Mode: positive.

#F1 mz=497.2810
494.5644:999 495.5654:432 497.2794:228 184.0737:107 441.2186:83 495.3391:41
Ion formula probably C32H37N2O3+. This scan alone may not settle the call. Much of the strong signal is not assigned to this ion. RT 8.3 min.

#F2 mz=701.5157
577.5190:999[C37H69O4+ loss of C2H5O4P] 575.5045:673[C37H67O4+ loss of C2H7O4P] 578.5230:312 576.5092:274 603.5389:218 601.5199:149[C39H69O4+ loss of H5O4P] 337.2742:121[C21H37O3+] 313.2728:108[C19H37O3+] 183.0404:100 239.2359:100[C16H31O+] 265.2543:90 604.5388:87 339.2873:84 123.1180:79
Tentatively CCCCCC=CCC=CCCCCCCCC(=O)OCC(COP(=O)(O)OCC)OC(=O)CCCCCCCCCCCCCCC or a related isomer (C39H73O8P, [M+H]+). Estimated probability 0.52. RT 8.3 min.
Possible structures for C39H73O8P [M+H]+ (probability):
  1-palmitoyl-2-linoleoyl-glycero-3-phosphoethanol, CCCCCC=CCC=CCCCCCCCC(=O)OC(COC(=O)CCCCCCCCCCCCCCC)COP(=O)(O)OCC (0.30)
  CCCCCC=CCC=CCCCCCCCC(=O)OCC(COP(=O)(O)OCC)OC(=O)CCCCCCCCCCCCCCC (0.14)
  CCCCCC=CCCCCCCCC(=O)OCC(COP(=O)(O)OCC)OC(=O)CCCCCCCC=CCCCCCCCCC (0.06)
  CCCCCCCC=CCCCCCCCC(=O)OCC(COP(=O)(O)OCC)OC(=O)CCCCCCCC=CCCCCCCC (0.05)
  none of these (0.45)

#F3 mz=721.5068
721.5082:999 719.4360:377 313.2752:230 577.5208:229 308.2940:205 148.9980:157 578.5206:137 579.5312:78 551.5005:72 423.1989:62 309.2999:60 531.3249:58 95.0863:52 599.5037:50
Ion formula probably C36H74NaO12+. This ion alone may not settle the call. RT 8.4 min.

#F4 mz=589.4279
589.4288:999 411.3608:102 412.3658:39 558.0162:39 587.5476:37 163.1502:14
Ion formula probably C30H62NaO9+. This ion alone may not settle the call. RT 8.5 min.

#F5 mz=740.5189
306.2796:999[C20H36NO+] 307.2829:313 603.5385:161 308.2932:116[C18H39NNaO+] 337.2754:91 433.2331:81[C19H39NaO7P+] 601.5241:62 109.1004:57[C8H13+] 339.2897:51[C21H39O3+] 605.5532:51 184.0739:47 313.2748:45 428.2466:43 599.5070:42
Tentatively the lipid PE 34:1 (C39H76NO8P, [M+Na]+). This ion alone may not settle the call. Estimated probability 0.61. RT 8.7 min.

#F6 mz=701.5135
577.5197:999[C37H69O4+ loss of C2H5O4P] 575.5051:697[C37H67O4+ loss of C2H7O4P] 578.5231:296 576.5076:296 603.5402:116 239.2384:115 313.2713:112 265.2523:110[C18H33O+] 123.1153:95 183.0420:92[C5H12O5P+] 601.5215:83 579.5290:74 263.2346:66 339.2865:64
Tentatively CCCCCC=CCC=CCCCCCCCC(=O)OCC(COP(=O)(O)OCC)OC(=O)CCCCCCCCCCCCCCC or a related isomer (C39H73O8P, [M+H]+). Class: Glycerophospholipids. Estimated probability 0.52. RT 9.0 min.
Possible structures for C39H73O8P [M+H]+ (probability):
  1-palmitoyl-2-linoleoyl-glycero-3-phosphoethanol, CCCCCC=CCC=CCCCCCCCC(=O)OC(COC(=O)CCCCCCCCCCCCCCC)COP(=O)(O)OCC (0.30)
  CCCCCC=CCC=CCCCCCCCC(=O)OCC(COP(=O)(O)OCC)OC(=O)CCCCCCCCCCCCCCC (0.14)
  CCCCCC=CCCCCCCCC(=O)OCC(COP(=O)(O)OCC)OC(=O)CCCCCCCC=CCCCCCCCCC (0.06)
  CCCCCCCC=CCCCCCCCC(=O)OCC(COP(=O)(O)OCC)OC(=O)CCCCCCCC=CCCCCCCC (0.05)
  none of these (0.45)

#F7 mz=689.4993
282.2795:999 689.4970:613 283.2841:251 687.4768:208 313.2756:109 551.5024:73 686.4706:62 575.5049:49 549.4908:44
Ion formula probably C39H70NaO8+. This scan alone may not settle the call. Much of the strong signal is not assigned to this ion. RT 9.1 min.

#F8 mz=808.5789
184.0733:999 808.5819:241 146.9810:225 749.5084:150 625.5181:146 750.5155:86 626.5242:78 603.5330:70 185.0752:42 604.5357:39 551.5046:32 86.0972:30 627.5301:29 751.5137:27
Tentatively the lipid PC 38:6 (C46H80NO8P, [M+H]+). The selected precursor is its M+2 isotope peak. Estimated probability 0.52. RT 9.4 min.

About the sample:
Source given for the study: food metagenome
Acquired on: maXis
Sample: extract: ethanol-water; material: food; method: C18 reverse phase, positive ESI, maXis Impact HD
Project: GFOP - Food - Plate1-26;28
